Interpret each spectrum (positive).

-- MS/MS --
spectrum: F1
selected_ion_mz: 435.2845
435.285 <999>(C24H39N2O5+ precursor) 401.280 <189> 242.154 <179>(C16H20NO+) 121.101 <171> 231.138 <94>(C15H19O2+) 433.271 <90> 203.143 <78>(C14H19O+) 172.133 <76>(C9H18NO2+)
161.132 <60>(C12H17+) 402.283 <60> 135.117 <59> 270.149 <57> 185.132 <55>(C14H17+) 93.070 <52>(C7H9+)
Result: Tentative composition C24H39N2O5+. It comes off at 6.9 min.

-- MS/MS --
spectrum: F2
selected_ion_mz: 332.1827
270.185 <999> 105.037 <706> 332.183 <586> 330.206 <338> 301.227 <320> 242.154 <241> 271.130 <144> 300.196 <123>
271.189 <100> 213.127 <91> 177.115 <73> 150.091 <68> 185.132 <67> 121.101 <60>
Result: Composition C17H27NNaO4+; not identified further. This ion alone may not settle the call. It comes off at 7.2 min.

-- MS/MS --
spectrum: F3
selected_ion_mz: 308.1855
288.159 <999> 306.170 <722> 233.153 <502>(C15H21O2+ (loss of C2H5NO2)) 105.070 <369>(C8H9+) 171.117 <332>(C13H15+) 173.132 <329>(C13H17+) 231.137 <309>(C15H19O2+ (loss of C2H7NO2)) 135.117 <299>
242.154 <251>(C16H20NO+ (loss of CH6O3)) 289.163 <242> 290.174 <220>(C17H24NO3+ (loss of H2O)) 121.101 <191> 215.143 <139>(C15H19O+ (loss of C2H7NO3)) 107.085 <135>(C8H11+)
Result: Ion C17H26NO4+, likely [M+H]+ of C17H25NO4; structure open. It comes off at 7.4 min.
Possible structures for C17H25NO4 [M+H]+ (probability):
- CC1(C)CCCC2(C)C3=C(CCC12)C(=O)N(CC(=O)O)C3O: 0.15
- not listed: 0.85

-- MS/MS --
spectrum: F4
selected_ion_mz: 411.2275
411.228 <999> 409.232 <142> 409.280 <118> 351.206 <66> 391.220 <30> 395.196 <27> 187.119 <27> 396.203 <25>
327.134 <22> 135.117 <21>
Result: Losses from the precursor: C2H4O2 to 351.206. It comes off at 6.9 min.

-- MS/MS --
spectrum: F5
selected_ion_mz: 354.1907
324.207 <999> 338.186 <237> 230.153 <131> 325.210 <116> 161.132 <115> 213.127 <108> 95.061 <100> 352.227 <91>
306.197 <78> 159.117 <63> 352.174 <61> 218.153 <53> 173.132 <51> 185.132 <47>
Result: Low-mass fragments fit 173.132 C13H17+, 161.132 C12H17+, 159.117 C12H15+, 95.061 C5H7N2+. It comes off at 7.1 min.

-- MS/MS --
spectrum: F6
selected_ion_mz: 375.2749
375.275 <999>(C21H35N4O2+ precursor) 284.201 <218>(C19H26NO+ (loss of C2H9N3O)) 114.103 <215>(C5H12N3+) 343.249 <97>(C20H31N4O+ (loss of CH4O)) 316.227 <94>(C20H30NO2+ (loss of CH5N3)) 326.223 <89>(C20H28N3O+ (loss of CH7NO)) 112.087 <53>(C5H10N3+) 70.066 <53>(C4H8N+)
285.204 <46> 232.169 <46>(C15H22NO+) 180.102 <42>(C10H14NO2+) 283.217 <39>(C19H27N2+ (loss of C2H8N2O2)) 213.127 <33>(C15H17O+) 97.076 <30>(C5H9N2+)
Result: Tentative composition C21H35N4O2+. A better scan would help confirm this. It comes off at 7.6 min.

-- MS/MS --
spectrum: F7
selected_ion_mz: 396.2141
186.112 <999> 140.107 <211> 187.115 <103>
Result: Candidate ion formulas, none certain: C17H35NO7P+ 0.53. Assuming C17H35NO7P+: peaks explained: 186.112 C9H16NO3+, 140.107 C8H14NO+. It comes off at 6.9 min.

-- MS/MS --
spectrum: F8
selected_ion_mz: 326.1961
231.138 <999>(C15H19O2+ (loss of C2H9NO3)) 249.148 <369>(C15H21O3+ (loss of C2H7NO2)) 324.207 <211> 173.096 <185>(C12H13O+) 232.142 <161> 203.143 <157>(C14H19O+) 324.254 <156> 147.080 <126>(C10H11O+)
161.096 <117>(C11H13O+) 213.127 <115>(C15H17O+) 310.142 <114> 266.151 <93> 107.086 <89>(C8H11+) 145.101 <82>(C11H13+)
Result: Tentative composition C17H28NO5+. Likely class: Prenol lipids. It comes off at 7.5 min.

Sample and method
Organism or sample type: Dysidea (sponge)
Study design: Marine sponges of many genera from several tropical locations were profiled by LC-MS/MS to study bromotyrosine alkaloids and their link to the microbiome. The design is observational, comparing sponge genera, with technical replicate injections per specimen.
Sample metadata: method: C18 reversed phase, positive ESI, Bruker ImpactII Qq-TOF; setting: Solomon Islands; material: frozen sponge tissue; extract: dichloromethane-methanol (1:1)
Title: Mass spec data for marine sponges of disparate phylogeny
